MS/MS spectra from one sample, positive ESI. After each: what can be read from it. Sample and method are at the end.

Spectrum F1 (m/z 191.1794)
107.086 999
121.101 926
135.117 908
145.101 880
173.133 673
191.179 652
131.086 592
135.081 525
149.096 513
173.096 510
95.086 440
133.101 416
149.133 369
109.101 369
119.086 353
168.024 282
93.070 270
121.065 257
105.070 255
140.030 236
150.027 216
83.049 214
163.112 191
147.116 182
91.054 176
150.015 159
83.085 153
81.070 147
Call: Ion formula C14H23+; adduct and structure open. Eluted at 9.8 min.

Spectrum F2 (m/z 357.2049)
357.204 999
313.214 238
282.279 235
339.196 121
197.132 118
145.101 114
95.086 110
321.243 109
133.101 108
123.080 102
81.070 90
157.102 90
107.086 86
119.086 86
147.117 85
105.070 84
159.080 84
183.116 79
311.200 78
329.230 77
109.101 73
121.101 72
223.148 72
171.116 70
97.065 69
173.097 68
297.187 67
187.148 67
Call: Ion formula probably C20H30NaO4+. Eluted at 10.1 min.
Annotated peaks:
  81.070 C6H9+
  95.086 C7H11+
  97.065 C6H9O+
  105.070 C8H9+
  107.086 C8H11+
  109.101 C8H13+
  119.086 C9H11+
  121.101 C9H13+
  123.080 C8H11O+
  133.101 C10H13+
  145.101 C11H13+
  147.117 C11H15+
  157.102 C12H13+
  159.080 C11H11O+ (loss of C9H19NaO3)
  171.116 C13H15+ (loss of C7H15NaO4)
  173.097 C12H13O+ (loss of C8H17NaO3)
  183.116 C14H15+ (loss of C6H15NaO4)
  187.148 C14H19+ (loss of C6H11NaO4)
  197.132 C15H17+ (loss of C5H13NaO4)
  223.148 C17H19+ (loss of C3H11NaO4)
  313.214 C19H30NaO2+ (loss of CO2)
  357.204 C20H30NaO4+ precursor

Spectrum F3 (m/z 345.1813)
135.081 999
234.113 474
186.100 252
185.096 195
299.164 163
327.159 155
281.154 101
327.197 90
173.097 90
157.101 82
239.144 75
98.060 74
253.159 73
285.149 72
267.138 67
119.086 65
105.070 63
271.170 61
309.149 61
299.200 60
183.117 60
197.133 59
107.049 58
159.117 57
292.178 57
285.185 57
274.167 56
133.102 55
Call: Ion C19H25N2O4+, likely [M+H]+ of C19H24N2O4; structure open. Eluted at 8.2 min.
Annotated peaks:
  98.060 C5H8NO+
  105.070 C8H9+
  107.049 C7H7O+
  119.086 C9H11+
  133.102 C10H13+
  135.081 C9H11O+
  157.101 C12H13+ (loss of C7H12N2O4)
  159.117 C12H15+ (loss of C7H10N2O4)
  173.097 C12H13O+ (loss of C7H12N2O3)
  183.117 C14H15+ (loss of C5H10N2O4)
  185.096 C13H13O+ (loss of C6H12N2O3)
  197.133 C15H17+ (loss of C4H8N2O4)
  234.113 C13H16NO3+ (loss of C6H9NO)
  239.144 C17H19O+ (loss of C2H6N2O3)
  253.159 C18H21O+ (loss of CH4N2O3)
  267.138 C18H19O2+ (loss of CH6N2O2)
  271.170 C18H23O2+ (loss of CH2N2O2)
  285.149 C18H21O3+ (loss of CH4N2O)

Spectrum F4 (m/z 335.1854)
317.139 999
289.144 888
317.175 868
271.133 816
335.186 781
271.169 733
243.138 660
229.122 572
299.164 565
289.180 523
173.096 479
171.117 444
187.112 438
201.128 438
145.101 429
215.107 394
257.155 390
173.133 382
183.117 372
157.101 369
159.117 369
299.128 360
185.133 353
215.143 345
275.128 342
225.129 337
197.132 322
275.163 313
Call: Ion formula C19H27O5+; adduct and structure open. Eluted at 6.7 min.
Annotated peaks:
  145.101 C11H13+ (loss of C8H14O5)
  157.101 C12H13+ (loss of C7H14O5)
  159.117 C12H15+ (loss of C7H12O5)
  171.117 C13H15+ (loss of C6H12O5)
  173.096 C12H13O+ (loss of C7H14O4)
  173.133 C13H17+ (loss of C6H10O5)
  183.117 C14H15+ (loss of C5H12O5)
  185.133 C14H17+ (loss of C5H10O5)
  187.112 C13H15O+ (loss of C6H12O4)
  197.132 C15H17+ (loss of C4H10O5)
  201.128 C14H17O+ (loss of C5H10O4)
  215.107 C14H15O2+ (loss of C5H12O3)
  215.143 C15H19O+ (loss of C4H8O4)
  225.129 C16H17O+ (loss of C3H10O4)
  229.122 C15H17O2+ (loss of C4H10O3)
  243.138 C16H19O2+ (loss of C3H8O3)
  257.155 C17H21O2+ (loss of C2H6O3)
  271.133 C17H19O3+ (loss of C2H8O2)
  271.169 C18H23O2+ (loss of CH2O2 + H2O)
  275.128 C16H19O4+ (loss of C3H8O)
  289.144 C17H21O4+ (loss of C2H6O)
  289.180 C18H25O3+ (loss of CH2O2)
  299.164 C19H23O3+ (loss of 2 H2O)
  317.175 C19H25O4+ (loss of H2O)
  335.186 C19H27O5+ precursor

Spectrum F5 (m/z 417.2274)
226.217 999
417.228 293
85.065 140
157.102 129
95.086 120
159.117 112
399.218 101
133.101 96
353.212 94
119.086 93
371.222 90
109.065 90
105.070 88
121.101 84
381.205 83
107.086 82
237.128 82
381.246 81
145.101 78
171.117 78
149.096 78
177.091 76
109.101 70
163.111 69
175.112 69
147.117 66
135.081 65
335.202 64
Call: Ion C24H33O6+, likely [M+H]+ of C24H32O6; structure open. Eluted at 8.9 min.

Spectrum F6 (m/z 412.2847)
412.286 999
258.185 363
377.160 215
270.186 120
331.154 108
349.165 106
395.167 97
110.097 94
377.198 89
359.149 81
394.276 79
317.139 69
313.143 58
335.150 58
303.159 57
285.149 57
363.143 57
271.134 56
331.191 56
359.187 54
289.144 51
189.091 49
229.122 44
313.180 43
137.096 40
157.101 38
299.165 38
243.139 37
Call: Ion formula C26H38NO3+; adduct and structure open. Eluted at 6.8 min.

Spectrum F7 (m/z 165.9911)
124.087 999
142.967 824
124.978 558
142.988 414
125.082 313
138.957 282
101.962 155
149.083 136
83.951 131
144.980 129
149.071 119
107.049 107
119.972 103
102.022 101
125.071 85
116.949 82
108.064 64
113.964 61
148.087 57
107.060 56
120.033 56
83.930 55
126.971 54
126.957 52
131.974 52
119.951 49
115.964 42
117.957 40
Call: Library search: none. Formula: undetermined. Eluted at 13.1 min.

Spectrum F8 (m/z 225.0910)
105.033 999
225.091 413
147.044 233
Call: [M+H]+ of C15H12O2, probably Dibenzoylmethane, O=C(CC(=O)c1ccccc1)c1ccccc1. Eluted at 10.5 min.
Ranked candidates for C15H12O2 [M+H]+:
  Dibenzoylmethane, O=C(CC(=O)c1ccccc1)c1ccccc1 (0.77)
  not listed (0.23)
Annotated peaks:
  105.033 C7H5O+ benzoyl
  147.044 C9H7O2+ (piece *C(=O)CC(=O)c1ccccc1)
  225.091 C15H13O2+ precursor

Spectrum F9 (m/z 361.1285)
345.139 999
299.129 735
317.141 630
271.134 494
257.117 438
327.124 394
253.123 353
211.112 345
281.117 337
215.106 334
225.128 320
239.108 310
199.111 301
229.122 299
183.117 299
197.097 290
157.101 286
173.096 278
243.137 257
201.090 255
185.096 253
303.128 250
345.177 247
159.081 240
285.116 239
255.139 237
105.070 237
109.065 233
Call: Ion formula probably C19H21O7+. Another ion of the same compound would help confirm this. Eluted at 4.3 min.
Annotated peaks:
  105.070 C8H9+
  109.065 C7H9O+
  157.101 C12H13+
  159.081 C11H11O+
  173.096 C12H13O+ (loss of C7H8O6)
  183.117 C14H15+ (loss of C5H6O7)
  185.096 C13H13O+ (loss of C6H8O6)
  197.097 C14H13O+ (loss of C5H8O6)
  199.111 C14H15O+ (loss of C5H6O6)
  201.090 C13H13O2+ (loss of C6H8O5)
  211.112 C15H15O+ (loss of C4H6O6)
  215.106 C14H15O2+ (loss of C5H6O5)
  225.128 C16H17O+ (loss of C3H4O6)
  229.122 C15H17O2+ (loss of C4H4O5)
  239.108 C16H15O2+ (loss of C3H6O5)
  243.137 C16H19O2+ (loss of C3H2O5)
  253.123 C17H17O2+ (loss of C2H4O5)
  255.139 C17H19O2+ (loss of C2H2O5)
  257.117 C16H17O3+ (loss of C3H4O4)
  271.134 C17H19O3+ (loss of C2H2O4)
  281.117 C18H17O3+ (loss of CH4O4)
  299.129 C18H19O4+ (loss of CH2O3)

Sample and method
Source given for the study: environmental samples
Instrument: Q Exactive
Material: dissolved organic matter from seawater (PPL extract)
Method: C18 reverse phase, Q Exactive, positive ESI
Extract: solid phase extraction (PPL), methanol
Data set: Lab ETNP 2017 and 2018
